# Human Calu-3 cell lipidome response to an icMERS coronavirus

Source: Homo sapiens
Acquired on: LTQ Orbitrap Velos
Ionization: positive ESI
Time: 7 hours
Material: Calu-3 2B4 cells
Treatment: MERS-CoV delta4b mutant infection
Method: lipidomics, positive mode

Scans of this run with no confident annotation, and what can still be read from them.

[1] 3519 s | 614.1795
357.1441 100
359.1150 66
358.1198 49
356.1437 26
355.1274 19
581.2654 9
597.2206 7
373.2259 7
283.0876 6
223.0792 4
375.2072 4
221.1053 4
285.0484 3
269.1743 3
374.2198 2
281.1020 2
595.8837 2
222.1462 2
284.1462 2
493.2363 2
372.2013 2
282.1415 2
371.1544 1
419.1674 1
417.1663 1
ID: Ranked ion formulas (unconfirmed): C29H32N3O10S+ 0.10. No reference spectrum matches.

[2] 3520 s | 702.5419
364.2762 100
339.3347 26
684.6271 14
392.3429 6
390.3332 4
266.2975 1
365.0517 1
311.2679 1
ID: The ion is C39H77NO7P+. Likely class: Glycerophospholipids. A better scan would help confirm this. (p = 0.97)

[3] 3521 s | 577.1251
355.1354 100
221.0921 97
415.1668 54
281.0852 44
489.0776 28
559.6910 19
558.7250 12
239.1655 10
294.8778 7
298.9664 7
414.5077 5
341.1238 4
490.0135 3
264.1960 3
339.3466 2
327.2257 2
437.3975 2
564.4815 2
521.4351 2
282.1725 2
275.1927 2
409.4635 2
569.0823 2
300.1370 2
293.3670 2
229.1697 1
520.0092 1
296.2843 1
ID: Reads as siloxane background ion. A better scan would help confirm this. (p = 0.93)

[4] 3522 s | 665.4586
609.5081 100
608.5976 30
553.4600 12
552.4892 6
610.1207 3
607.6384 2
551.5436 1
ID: Best ion formula, uncertain: C42H64O4P+. The selected precursor is its M+2 isotope peak.

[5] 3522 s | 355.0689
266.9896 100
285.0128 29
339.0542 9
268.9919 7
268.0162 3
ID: Reads as siloxane background ion. A better scan would help confirm this. (p = 0.93)

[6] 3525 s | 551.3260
439.2034 100 C26H32O4P+
495.2660 74 C30H40O4P+
383.1409 54 C22H24O4P+
327.0782 13 C18H16O4P+
282.2794 4
296.2950 4
551.3300 1 precursor
ID: [M+H]+ of C34H47O4P; best candidate, uncertain: bis(2,4-ditert-butylphenyl) phenyl phosphate, CC(C)(C)c1ccc(OP(=O)(Oc2ccccc2)Oc2ccc(C(C)(C)C)cc2C(C)(C)C)c(C(C)(C)C)c1. Likely class: Organic phosphoric acids and derivatives. (p = 0.55).
Possible structures for C34H47O4P [M+H]+ (probability): bis(2,4-ditert-butylphenyl) phenyl phosphate, CC(C)(C)c1ccc(OP(=O)(Oc2ccccc2)Oc2ccc(C(C)(C)C)cc2C(C)(C)C)c(C(C)(C)C)c1, p=0.55 | something else, p=0.45

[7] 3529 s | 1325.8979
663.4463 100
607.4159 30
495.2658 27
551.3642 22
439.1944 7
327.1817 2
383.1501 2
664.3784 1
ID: Best ion formula, uncertain: C84H127O8P2+. This ion alone may not settle the call. Much of the strong signal is not assigned to this ion.

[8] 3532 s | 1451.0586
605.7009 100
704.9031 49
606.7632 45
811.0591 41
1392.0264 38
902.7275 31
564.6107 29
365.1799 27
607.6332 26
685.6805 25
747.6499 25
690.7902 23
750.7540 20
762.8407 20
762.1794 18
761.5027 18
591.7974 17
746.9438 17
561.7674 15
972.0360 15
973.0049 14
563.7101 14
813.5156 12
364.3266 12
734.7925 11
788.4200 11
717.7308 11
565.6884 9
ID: Best ion formula, uncertain: C79H154NO17P2+. A better scan would help confirm this. Much of the strong signal is not assigned to this ion.

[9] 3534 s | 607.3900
495.2657 100 C30H40O4P+
551.3290 26 C34H48O4P+
439.2032 24 C26H32O4P+
95.0852 3
383.1399 2
607.3889 2 precursor
109.1011 2
97.1010 1
ID: Ion C38H56O4P+, likely [M+H]+ of C38H55O4P; structure open. Likely class: Organic phosphoric acids and derivatives. (p = 0.88).
Possible structures for C38H55O4P [M+H]+ (probability): CC(C)(C)c1ccc(OP(=O)(Oc2ccc(C(C)(C)C)cc2C(C)(C)C)Oc2ccc(C(C)(C)C)cc2C(C)(C)C)cc1 (in silico), p=0.16 | (2-tert-butylphenyl) bis(2,4-ditert-butylphenyl) phosphate, CC(C)(C)c1ccc(OP(=O)(Oc2ccccc2C(C)(C)C)Oc2ccc(C(C)(C)C)cc2C(C)(C)C)c(C(C)(C)C)c1, p=0.04 | something else, p=0.80

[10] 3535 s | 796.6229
655.6169 100 C41H84O3P+
183.9775 79
736.6115 15
737.5959 7
510.5104 1
ID: Best ion formula, uncertain: C46H87NO7P+. A better scan would help confirm this. (p = 0.70)

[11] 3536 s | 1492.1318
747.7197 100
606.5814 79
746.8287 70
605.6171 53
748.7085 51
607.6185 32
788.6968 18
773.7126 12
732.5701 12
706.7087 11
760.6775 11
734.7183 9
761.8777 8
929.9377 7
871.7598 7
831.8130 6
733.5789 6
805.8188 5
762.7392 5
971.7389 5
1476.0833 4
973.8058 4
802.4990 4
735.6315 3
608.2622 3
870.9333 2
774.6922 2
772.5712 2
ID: Best ion formula, uncertain: C82H161N2O16P2+. This ion alone may not settle the call. Much of the strong signal is not assigned to this ion.

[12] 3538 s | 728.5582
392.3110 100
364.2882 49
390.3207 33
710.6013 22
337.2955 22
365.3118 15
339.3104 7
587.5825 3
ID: Best ion formula, uncertain: C41H79NO7P+. A better scan would help confirm this.

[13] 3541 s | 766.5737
378.2749 100 C19H41NO4P+
406.3231 48
389.3140 43
707.5818 23
748.6320 22
361.2891 11 C27H37+
625.6104 9
392.2905 5
184.0842 5
668.5837 4
611.6080 4
280.2793 3
404.3096 2
390.3263 2
375.3204 2
512.3761 2
723.5708 1
418.4178 1
379.1058 1
185.0087 1
186.0371 1
ID: Best ion formula, uncertain: C44H81NO7P+. Likely class: Glycerophospholipids. (p = 0.75)

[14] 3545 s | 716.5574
378.3004 100 C23H40NO3+
364.2933 61
339.3216 24
698.6201 22
353.3289 18
350.2814 6 C18H41NO3P+
404.3153 6
392.3666 3
575.5856 2
390.3391 2
367.3688 2
184.0902 1
ID: Ion C40H79NO7P+, likely [M+H]+ of C40H78NO7P; structure open. Likely class: Glycerophospholipids. A better scan would help confirm this. (p = 0.93)

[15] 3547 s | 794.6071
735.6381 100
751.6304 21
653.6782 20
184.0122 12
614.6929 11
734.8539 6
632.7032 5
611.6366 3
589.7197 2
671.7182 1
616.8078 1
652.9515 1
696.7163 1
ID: Best ion formula, uncertain: C46H85NO7P+.

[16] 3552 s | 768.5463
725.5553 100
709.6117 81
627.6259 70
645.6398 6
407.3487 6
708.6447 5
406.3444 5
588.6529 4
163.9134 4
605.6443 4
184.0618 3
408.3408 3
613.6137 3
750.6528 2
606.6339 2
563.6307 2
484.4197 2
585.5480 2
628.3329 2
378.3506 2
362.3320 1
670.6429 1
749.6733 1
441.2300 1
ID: Best ion formula, uncertain: C41H80NNaO8P+. A better scan would help confirm this. Much of the strong signal is not assigned to this ion.

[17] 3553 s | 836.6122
146.9818 100 C2H5NaO4P+
653.5472 98
631.5656 55
184.0734 42
777.5404 23 C43H79NaO8P+
836.6147 9 precursor
467.2538 6 C23H41NaO6P+
293.2840 3
265.2527 3
495.2860 3
95.0853 2
109.1009 2
504.3452 1
97.1009 1
124.9996 1
532.3754 1
207.9980 1
ID: Ion C46H88NNaO8P+, likely [M+Na]+ of C46H88NO8P; structure open. A better scan would help confirm this. (p = 0.82)

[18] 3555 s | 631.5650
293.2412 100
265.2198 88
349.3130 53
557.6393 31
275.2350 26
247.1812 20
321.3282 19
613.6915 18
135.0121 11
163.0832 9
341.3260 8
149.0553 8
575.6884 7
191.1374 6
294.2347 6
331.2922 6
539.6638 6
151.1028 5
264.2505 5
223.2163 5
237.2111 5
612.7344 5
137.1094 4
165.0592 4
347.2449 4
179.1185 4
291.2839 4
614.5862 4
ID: Best ion formula, uncertain: C41H75O4+. A better scan would help confirm this.

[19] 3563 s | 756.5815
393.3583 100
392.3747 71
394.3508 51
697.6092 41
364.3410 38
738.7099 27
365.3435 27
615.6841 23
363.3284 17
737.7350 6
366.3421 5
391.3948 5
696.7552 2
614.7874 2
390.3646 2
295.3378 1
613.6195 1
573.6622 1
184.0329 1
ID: Best ion formula, uncertain: C43H81NO7P+. The selected precursor is its M+2 isotope peak.
